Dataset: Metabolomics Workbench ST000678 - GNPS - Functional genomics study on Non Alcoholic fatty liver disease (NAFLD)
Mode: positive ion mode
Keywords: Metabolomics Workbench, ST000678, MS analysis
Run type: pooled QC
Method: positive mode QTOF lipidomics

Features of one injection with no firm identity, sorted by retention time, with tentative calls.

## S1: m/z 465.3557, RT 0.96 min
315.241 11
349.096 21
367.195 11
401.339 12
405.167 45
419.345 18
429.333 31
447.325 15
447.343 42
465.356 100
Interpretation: Ion formula probably C28H49O5+.

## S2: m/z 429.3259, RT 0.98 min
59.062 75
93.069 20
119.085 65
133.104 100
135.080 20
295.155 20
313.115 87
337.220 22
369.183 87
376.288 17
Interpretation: Low-mass fragments fit 119.085 C9H11+. No formula scored well. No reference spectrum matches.

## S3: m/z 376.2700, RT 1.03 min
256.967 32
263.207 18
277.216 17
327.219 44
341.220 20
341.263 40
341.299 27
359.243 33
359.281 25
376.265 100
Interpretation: Mass differences fit NH3 to 359.243. No formula scored well. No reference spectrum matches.

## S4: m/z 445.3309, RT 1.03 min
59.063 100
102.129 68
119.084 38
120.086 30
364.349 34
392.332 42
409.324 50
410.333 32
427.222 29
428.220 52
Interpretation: No formula scored well. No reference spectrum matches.

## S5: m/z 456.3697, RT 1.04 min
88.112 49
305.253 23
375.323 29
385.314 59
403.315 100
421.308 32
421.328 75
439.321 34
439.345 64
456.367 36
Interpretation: Mass differences fit NH3 to 439.345. Low-mass fragments fit 88.112 C5H14N+. No formula scored well. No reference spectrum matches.

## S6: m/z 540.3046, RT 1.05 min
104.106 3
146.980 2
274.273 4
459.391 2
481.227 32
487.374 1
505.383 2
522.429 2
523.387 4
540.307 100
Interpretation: Ion formula probably C26H48NNaO7P+. This spectrum alone may not be enough to confirm it.

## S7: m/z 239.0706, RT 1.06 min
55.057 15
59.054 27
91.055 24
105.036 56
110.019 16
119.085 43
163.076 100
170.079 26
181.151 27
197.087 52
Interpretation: Ion formula probably C15H11O3+. This spectrum alone may not be enough to confirm it.

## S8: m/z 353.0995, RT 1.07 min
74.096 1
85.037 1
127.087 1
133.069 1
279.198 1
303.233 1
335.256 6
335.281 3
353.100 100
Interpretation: Low-mass fragments fit 127.087 C6H11N2O+, 74.096 C4H12N+. No formula scored well. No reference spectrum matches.

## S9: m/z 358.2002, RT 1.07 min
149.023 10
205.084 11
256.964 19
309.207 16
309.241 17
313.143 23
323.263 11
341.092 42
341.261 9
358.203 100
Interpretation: Mass differences fit C2H7N to 313.143. No formula scored well. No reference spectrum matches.

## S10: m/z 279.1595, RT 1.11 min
57.073 2
121.028 4 C7H5O2+ (loss of C9H18O2)
149.023 100 C8H5O3+ (loss of C8H18O)
205.086 11 C12H13O3+ (loss of C4H10O)
223.095 1
279.159 10 C16H23O4+ precursor
Interpretation: C16H23O4+; most likely C16H22O4 as [M+H]+. No structure assigned. Confidence 0.81.
Ranked candidates for C16H22O4 [M+H]+: Dibutyl phthalate, CCCCOC(=O)c1ccccc1C(=O)OCCCC: 34% | Octyl hydrogen phthalate, CCCCCCCCOC(=O)c1ccccc1C(=O)O: 8% | Diisobutyl phthalate, CC(C)COC(=O)c1ccccc1C(=O)OCC(C)C: 8% | Butyl isobutyl phthalate, CCCCOC(=O)c1ccccc1C(=O)OCC(C)C: 6% | 1-O-ethyl 2-O-(2-ethylbutyl) benzene-1,2-dicarboxylate, CCOC(=O)c1ccccc1C(=O)OCC(CC)CC (in silico): 3% | something else: 41%

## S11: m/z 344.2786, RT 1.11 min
161.093 11
255.232 14 C16H31O2+ (loss of C3H7NO2)
267.231 12 C17H31O2+ (loss of C2H7NO2)
277.214 17
295.226 65 C18H31O3+ (loss of CH7NO)
309.242 17 C19H33O3+ (loss of H2O + NH3)
327.008 15
327.078 100
327.252 38 C19H35O4+ (loss of NH3)
344.280 25 C19H38NO4+ precursor
Interpretation: C19H38NO4+; most likely C19H34O4 as [M+NH4]+. No structure assigned. Confidence 0.75.

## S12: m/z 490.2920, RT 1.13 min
104.107 4 C5H14NO+
119.084 1
146.981 1
285.242 2 C17H33O3+
431.216 37 C19H37NaO7P+ (loss of C3H9N)
441.284 1
455.244 2
455.321 2
455.362 2
490.291 100 C22H46NNaO7P+ precursor
Interpretation: A weak lead: LPC 14:0, C22H46NO7P, [M+Na]+. Confidence 0.50.

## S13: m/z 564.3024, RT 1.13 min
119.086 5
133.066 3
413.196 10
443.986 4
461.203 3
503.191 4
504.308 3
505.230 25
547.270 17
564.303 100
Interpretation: Mass differences fit C3H9N to 505.230. Low-mass fragments fit 119.086 C9H11+. No formula scored well. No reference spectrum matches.

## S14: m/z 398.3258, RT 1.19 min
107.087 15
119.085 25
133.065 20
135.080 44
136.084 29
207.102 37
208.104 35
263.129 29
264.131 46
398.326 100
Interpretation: Ion formula probably C23H44NO4+.

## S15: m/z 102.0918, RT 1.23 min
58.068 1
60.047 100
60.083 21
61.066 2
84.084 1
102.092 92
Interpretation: Ion formula probably C5H12NO+.

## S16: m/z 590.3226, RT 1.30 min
104.108 3
146.983 1
291.233 1
385.276 1
407.253 1
447.259 1
531.247 39 C27H41NaO7P+ (loss of C3H9N)
573.386 2
573.410 2
590.321 100 C30H50NNaO7P+ precursor
Interpretation: Likely the lipid LPC 22:6 (C30H50NO7P, [M+Na]+). Confidence 0.73.

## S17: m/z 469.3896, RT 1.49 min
291.230 11
309.239 5
333.284 5
349.165 8
349.345 9 C24H45O+ (loss of C4H8O4)
367.359 14 C24H47O2+ (loss of C4H6O3)
397.350 11
415.358 60 C28H47O2+ (loss of 3 H2O)
433.369 62 C28H49O3+ (loss of 2 H2O)
469.392 100 C28H53O5+ precursor
Interpretation: C28H53O5+; most likely C28H52O5 as [M+H]+. No structure assigned. Confidence 0.86.

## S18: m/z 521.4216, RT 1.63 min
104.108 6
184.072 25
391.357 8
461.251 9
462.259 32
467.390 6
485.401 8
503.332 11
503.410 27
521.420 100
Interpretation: Mass differences fit H2O to 503.410, 2 H2O to 485.401, 3 H2O to 467.390. No formula scored well. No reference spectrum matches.

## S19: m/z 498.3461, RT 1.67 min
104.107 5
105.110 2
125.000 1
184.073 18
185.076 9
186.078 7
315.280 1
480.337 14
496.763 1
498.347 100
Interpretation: Composition C24H51NO7P+; not identified further. The selected precursor is its M+2 isotope peak.

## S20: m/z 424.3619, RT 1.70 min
89.061 10
133.086 18
151.097 2
177.111 6
195.123 3
239.149 94 C10H23O6+ (loss of C12H27N)
407.337 46 C22H47O6+ (loss of NH3)
424.363 100 C22H50NO6+ precursor
Interpretation: Likely Laureth-5, CCCCCCCCCCCCOCCOCCOCCOCCOCCO or a close isomer (C22H46O6, [M+NH4]+). Confidence 0.78.
Ranked candidates for C22H46O6 [M+NH4]+: Laureth-5, CCCCCCCCCCCCOCCOCCOCCOCCOCCO: 78% | CCCCCCCCCCC(C)OCCOCCOCCOCCOCCO: 4% | something else: 18%

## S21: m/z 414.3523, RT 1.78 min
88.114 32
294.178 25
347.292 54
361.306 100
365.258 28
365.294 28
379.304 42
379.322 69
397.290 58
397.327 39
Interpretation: Mass differences fit NH3 to 397.327. No formula scored well. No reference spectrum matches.

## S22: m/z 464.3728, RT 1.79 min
153.090 10 C9H13O2+
163.148 24 C12H19+
187.147 12 C14H19+
205.156 30
223.170 100 C14H23O2+
401.342 12 C27H45O2+ (loss of CH5NO2)
411.321 17
429.336 26 C28H45O3+ (loss of H2O + NH3)
447.343 87
464.374 68 C28H50NO4+ precursor
Interpretation: C28H50NO4+; most likely C28H46O4 as [M+NH4]+. No structure assigned. Confidence 0.77.

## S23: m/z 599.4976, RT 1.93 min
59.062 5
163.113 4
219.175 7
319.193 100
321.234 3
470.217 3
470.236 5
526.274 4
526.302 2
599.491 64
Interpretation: Formula candidates: C34H67N2O6+ (score 0.11, explains 48%). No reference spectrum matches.

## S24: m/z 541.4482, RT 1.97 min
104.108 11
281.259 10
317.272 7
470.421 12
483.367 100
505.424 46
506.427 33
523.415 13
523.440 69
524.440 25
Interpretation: Ion formula probably C32H61O6+. This ion alone may not settle the call.

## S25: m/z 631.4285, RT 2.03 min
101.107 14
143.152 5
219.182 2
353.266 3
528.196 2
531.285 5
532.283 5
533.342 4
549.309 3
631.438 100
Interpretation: Low-mass fragments fit 101.107 C5H13N2+. No formula scored well. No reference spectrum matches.

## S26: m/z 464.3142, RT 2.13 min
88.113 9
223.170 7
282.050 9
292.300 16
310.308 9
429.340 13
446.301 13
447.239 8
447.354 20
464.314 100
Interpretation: Ion formula probably C23H47NO6P+. A better scan would help confirm this.

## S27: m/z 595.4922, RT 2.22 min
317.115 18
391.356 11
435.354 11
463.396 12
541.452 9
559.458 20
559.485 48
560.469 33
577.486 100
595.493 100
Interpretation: Ion formula probably C36H67O6+.

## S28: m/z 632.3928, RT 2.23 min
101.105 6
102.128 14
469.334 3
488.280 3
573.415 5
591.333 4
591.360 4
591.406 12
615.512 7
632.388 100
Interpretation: Low-mass fragments fit 102.128 C6H16N+. No formula scored well. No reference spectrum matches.

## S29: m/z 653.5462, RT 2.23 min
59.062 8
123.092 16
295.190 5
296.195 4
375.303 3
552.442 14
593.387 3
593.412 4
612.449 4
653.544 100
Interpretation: Composition C38H73N2O6+; not identified further. This ion alone may not settle the call.

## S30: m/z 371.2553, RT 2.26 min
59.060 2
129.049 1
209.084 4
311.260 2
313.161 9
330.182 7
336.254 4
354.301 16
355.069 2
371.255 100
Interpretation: Ion formula probably C19H40KO4+. This ion alone may not settle the call.

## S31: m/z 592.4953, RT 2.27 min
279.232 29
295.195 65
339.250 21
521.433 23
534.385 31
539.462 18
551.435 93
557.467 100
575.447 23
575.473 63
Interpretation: Ion formula probably C36H66NO5+. This spectrum alone may not be enough to confirm it.

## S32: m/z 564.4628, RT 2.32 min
104.107 13
397.309 24
415.326 12
433.327 28
504.270 27
505.260 96
511.403 9
529.428 86 C34H57O4+ (loss of H2O + NH3)
547.434 100 C34H59O5+ (loss of NH3)
564.464 19 C34H62NO5+ precursor
Interpretation: [M+NH4]+ of C34H58O5; a weak lead is CCCCCCCCCCOC(=O)CCC(C)C1CCC2C3C(O)CC4CC(O)CCC4(C)C3CC(=O)C12C or something close to it. Confidence 0.57.
Ranked candidates for C34H58O5 [M+NH4]+: CCCCCCCCCCOC(=O)CCC(C)C1CCC2C3C(O)CC4CC(O)CCC4(C)C3CC(=O)C12C: 19% | CCCCCCCCC(C)OC(=O)CCC(C)C1CCC2C3C(O)CC4CC(O)CCC4(C)C3CC(=O)C12C: 10% | something else: 71%

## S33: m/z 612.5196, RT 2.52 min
279.234 18
297.245 10
315.255 10
391.359 12 C26H47O2+
405.374 11 C27H49O2+
435.347 17
559.472 35 C36H63O4+ (loss of 2 H2O + NH3)
577.482 100 C36H65O5+ (loss of H2O + NH3)
595.490 84 C36H67O6+ (loss of NH3)
612.518 31 C36H70NO6+ precursor
Interpretation: C36H70NO6+; most likely C36H66O6 as [M+NH4]+. No structure assigned. Confidence 0.86.

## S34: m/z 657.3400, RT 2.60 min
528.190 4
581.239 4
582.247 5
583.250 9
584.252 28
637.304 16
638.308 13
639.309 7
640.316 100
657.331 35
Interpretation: Mass differences fit NH3 to 640.316. Formula candidates: C41H45N4O4+ (score 0.13, explains 60%); C32H53N2O10S+ (score 0.12, explains 57%). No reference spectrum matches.
